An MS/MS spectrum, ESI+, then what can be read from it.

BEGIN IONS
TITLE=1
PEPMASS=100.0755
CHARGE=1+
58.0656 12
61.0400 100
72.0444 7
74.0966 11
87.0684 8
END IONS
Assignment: Tentative composition C5H10NO+. Some main peaks are unassigned, so the spectrum may be mixed. tR 32.5 min. Collision energy 53.

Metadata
Organism: Rattus norvegicus
MS platform: Thermo Q Exactive Orbitrap
Health: control (group housed)
Time: 3 weeks treatment
Treatment: vehicle (saline)
Material: serum
Sample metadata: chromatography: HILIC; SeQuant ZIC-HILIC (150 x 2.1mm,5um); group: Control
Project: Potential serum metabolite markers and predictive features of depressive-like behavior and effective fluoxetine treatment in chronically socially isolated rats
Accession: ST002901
